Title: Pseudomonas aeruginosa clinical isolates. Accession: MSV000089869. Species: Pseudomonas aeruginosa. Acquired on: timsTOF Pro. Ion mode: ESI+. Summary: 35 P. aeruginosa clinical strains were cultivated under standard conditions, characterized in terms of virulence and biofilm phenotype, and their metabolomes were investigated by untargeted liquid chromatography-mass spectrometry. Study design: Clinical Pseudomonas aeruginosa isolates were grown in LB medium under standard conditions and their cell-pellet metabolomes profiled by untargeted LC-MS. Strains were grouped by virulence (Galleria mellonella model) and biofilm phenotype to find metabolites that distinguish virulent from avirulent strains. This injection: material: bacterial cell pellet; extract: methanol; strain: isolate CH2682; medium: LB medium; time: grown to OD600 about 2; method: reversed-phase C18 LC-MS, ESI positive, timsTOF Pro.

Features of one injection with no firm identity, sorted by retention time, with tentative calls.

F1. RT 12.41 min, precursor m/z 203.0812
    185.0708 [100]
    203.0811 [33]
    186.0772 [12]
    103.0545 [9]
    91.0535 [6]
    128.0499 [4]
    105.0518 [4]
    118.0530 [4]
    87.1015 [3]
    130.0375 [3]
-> Tentatively Vasicinone, O=c1c2ccccc2nc2n1CCC2O (C11H10N2O2, [M+H]+). A better scan would help confirm this. (p = 0.54).
Structure candidates for C11H10N2O2 [M+H]+, most likely first: Vasicinone, O=c1c2ccccc2nc2n1CCC2O (54%); not listed (46%)
Peak formulas, by exact mass: m/z 203.0811 C11H11N2O2+ (precursor); m/z 185.0708 C11H9N2O+ loss of H2O; m/z 128.0499 C9H6N+ loss of C2H5NO2; m/z 103.0545 C8H7+ loss of C3H4N2O2; m/z 91.0535 C7H7+ loss of C4H4N2O2

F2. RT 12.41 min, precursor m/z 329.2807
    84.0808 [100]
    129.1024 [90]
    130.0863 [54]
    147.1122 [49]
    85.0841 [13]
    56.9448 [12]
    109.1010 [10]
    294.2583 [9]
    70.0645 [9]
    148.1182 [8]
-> [M+H]+ of C18H36N2O3; a weak lead is Lys-C12:0, CCCCCCCCCCCC(=O)NC(CCCCN)C(=O)O or something close to it. Class: Carboxylic acids and derivatives. (p = 0.54).
Structure candidates for C18H36N2O3 [M+H]+, most likely first: Lys-C12:0, CCCCCCCCCCCC(=O)NC(CCCCN)C(=O)O (54%); Lauroyl Lysine, CCCCCCCCCCCC(=O)NCCCCC(N)C(=O)O (4%); not listed (42%)
Peak formulas, by exact mass: m/z 147.1122 C6H15N2O2+ loss of C12H22O; m/z 130.0863 C6H12NO2+ loss of C12H25NO; m/z 129.1024 C6H13N2O+; m/z 109.1010 C8H13+; m/z 84.0808 C5H10N+; m/z 70.0645 C4H8N+

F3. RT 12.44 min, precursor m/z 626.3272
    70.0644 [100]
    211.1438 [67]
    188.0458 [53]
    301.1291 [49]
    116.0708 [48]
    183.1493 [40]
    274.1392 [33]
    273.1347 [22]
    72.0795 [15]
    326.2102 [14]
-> By mass alone: 116.0708 C5H10NO2+. No formula scored well. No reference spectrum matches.

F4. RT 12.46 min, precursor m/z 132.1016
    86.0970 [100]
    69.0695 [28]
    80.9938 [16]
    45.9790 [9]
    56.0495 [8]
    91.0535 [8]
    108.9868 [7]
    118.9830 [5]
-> [M+H]+ of C6H13NO2; a weak lead is Isoleucine, CCC(C)C(N)C(=O)O or something close to it. Class: Carboxylic acids and derivatives. (p = 0.55).
Structure candidates for C6H13NO2 [M+H]+, most likely first: Isoleucine, CCC(C)C(N)C(=O)O (55%); not listed (45%)
Peak formulas, by exact mass: m/z 86.0970 C5H12N+ loss of CH2O2; m/z 69.0695 C5H9+ loss of CH5NO2; m/z 56.0495 C3H6N+ loss of C3H8O2

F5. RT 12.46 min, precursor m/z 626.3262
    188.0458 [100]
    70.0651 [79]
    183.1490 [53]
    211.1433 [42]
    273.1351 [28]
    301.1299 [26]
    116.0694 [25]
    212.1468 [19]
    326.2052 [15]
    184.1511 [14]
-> By mass alone: 70.0651 C4H8N+. Commonly read as 70.0651 (proline immonium), though other structures fit. No formula scored well. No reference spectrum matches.

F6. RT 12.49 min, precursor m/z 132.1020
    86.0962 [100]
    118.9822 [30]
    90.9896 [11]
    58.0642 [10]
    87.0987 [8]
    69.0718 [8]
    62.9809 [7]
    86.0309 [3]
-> [M+H]+ of C6H13NO2; a weak lead is Leucine, CC(C)CC(N)C(=O)O or something close to it. Class: Carboxylic acids and derivatives. (p = 0.61).
Structure candidates for C6H13NO2 [M+H]+, most likely first: Leucine, CC(C)CC(N)C(=O)O (61%); Isoleucine, CCC(C)C(N)C(=O)O (12%); not listed (27%)
Peak formulas, by exact mass: m/z 86.0962 C5H12N+ loss of CH2O2; m/z 58.0642 C3H8N+ loss of C3H6O2

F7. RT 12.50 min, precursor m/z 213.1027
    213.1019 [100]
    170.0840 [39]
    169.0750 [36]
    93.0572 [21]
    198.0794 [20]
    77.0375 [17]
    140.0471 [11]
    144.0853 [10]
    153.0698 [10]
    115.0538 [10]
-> [M+H]+ of C13H12N2O; a weak lead is Harmine, COc1ccc2c(c1)[nH]c1c(C)nccc12 or something close to it.

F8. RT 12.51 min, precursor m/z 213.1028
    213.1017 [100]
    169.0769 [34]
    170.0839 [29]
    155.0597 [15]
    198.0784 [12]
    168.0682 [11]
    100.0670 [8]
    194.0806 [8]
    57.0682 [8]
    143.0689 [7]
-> Likely formula C13H12N2O ([M+H]+, ion C13H13N2O+). (p = 0.86).
Structure candidates for C13H12N2O [M+H]+, most likely first: Harmine, COc1ccc2c(c1)[nH]c1c(C)nccc12 (39%); 6-Methoxyharman, COc1ccc2[nH]c3c(C)nccc3c2c1 (13%); not listed (48%)
Peak formulas, by exact mass: m/z 213.1017 C13H13N2O+ (precursor); m/z 198.0784 C12H10N2O+•; m/z 170.0839 C11H10N2+•; m/z 169.0769 C11H9N2+ loss of C2H4O; m/z 168.0682 C11H8N2+•; m/z 155.0597 C10H7N2+ loss of C3H6O

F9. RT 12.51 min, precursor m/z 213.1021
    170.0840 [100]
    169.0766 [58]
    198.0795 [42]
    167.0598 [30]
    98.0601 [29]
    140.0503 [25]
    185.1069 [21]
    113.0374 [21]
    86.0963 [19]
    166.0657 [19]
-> Likely Harmine, COc1ccc2c(c1)[nH]c1c(C)nccc12 (C13H12N2O, [M+H]+). (p = 0.78).
Structure candidates for C13H12N2O [M+H]+, most likely first: Harmine, COc1ccc2c(c1)[nH]c1c(C)nccc12 (78%); 6-Methoxyharman, COc1ccc2[nH]c3c(C)nccc3c2c1 (7%); 1,2-dimethyl-9H-pyrido[3,4-b]indol-7-one, Cc1c2[nH]c3cc(=O)ccc3c2ccn1C (3%); not listed (12%)
Peak formulas, by exact mass: m/z 198.0795 C12H10N2O+•; m/z 185.1069 C12H13N2+ loss of CO; m/z 170.0840 C11H10N2+•; m/z 169.0766 C11H9N2+ loss of C2H4O; m/z 167.0598 C11H7N2+ loss of C2H6O; m/z 166.0657 C12H8N+ loss of CH5NO; m/z 140.0503 C10H6N+ loss of C3H7NO; m/z 98.0601 C5H8NO+ loss of C8H5N

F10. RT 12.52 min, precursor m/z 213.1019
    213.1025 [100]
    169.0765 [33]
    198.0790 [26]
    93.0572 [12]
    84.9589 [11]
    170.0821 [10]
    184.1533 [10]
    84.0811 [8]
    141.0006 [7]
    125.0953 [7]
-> Likely formula C13H12N2O ([M+H]+, ion C13H13N2O+).

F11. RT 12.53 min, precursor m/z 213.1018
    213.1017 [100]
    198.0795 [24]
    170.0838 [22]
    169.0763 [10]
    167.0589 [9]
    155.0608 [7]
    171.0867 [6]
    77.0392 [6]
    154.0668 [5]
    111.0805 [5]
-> Tentatively Harmine, COc1ccc2c(c1)[nH]c1c(C)nccc12 (C13H12N2O, [M+H]+). (p = 0.58).
Structure candidates for C13H12N2O [M+H]+, most likely first: Harmine, COc1ccc2c(c1)[nH]c1c(C)nccc12 (58%); 6-Methoxyharman, COc1ccc2[nH]c3c(C)nccc3c2c1 (7%); not listed (35%)
Peak formulas, by exact mass: m/z 213.1017 C13H13N2O+ (precursor); m/z 198.0795 C12H10N2O+•; m/z 170.0838 C11H10N2+•; m/z 169.0763 C11H9N2+ loss of C2H4O; m/z 155.0608 C10H7N2+ loss of C3H6O; m/z 77.0392 C6H5+ loss of C7H8N2O

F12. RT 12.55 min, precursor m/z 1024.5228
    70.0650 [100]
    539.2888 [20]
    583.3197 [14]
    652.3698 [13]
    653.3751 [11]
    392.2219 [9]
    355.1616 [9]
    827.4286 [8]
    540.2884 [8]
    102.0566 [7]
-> By mass alone: 70.0650 C4H8N+. Commonly read as 70.0650 (proline immonium), though other structures fit. No formula scored well. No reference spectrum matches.

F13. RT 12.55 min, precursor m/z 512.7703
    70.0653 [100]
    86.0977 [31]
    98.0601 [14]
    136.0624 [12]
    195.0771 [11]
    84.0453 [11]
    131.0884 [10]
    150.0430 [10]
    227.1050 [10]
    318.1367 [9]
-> By mass alone: 98.0601 C5H8NO+, 70.0653 C4H8N+. Commonly read as 70.0653 (proline immonium), though other structures fit. No formula scored well. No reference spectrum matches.

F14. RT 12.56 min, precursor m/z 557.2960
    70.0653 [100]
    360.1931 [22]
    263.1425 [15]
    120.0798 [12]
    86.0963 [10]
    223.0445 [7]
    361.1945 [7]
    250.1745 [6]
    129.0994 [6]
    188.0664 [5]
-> Likely formula C29H40N4O7 ([M+H]+, ion C29H41N4O7+). Class: Polypeptides. A better scan would help confirm this. (p = 0.91).
Peak formulas, by exact mass: m/z 263.1425 C19H19O+; m/z 188.0664 C6H10N3O4+; m/z 86.0963 C5H12N+; m/z 70.0653 C4H8N+

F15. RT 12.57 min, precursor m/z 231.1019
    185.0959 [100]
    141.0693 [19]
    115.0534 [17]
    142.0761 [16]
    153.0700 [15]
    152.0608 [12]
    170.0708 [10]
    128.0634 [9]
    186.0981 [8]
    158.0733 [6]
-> Precursor loses CH2O2 to 185.0959. Formula candidates: C14H15O3+ (score 0.83, explains 28%). Top candidate: [M+H]+ of C14H14O3. Under C14H15O3+: fragment formulas: 185.0959 C13H13O+, 153.0700 C12H9+, 141.0693 C11H9+, 115.0534 C9H7+. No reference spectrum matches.
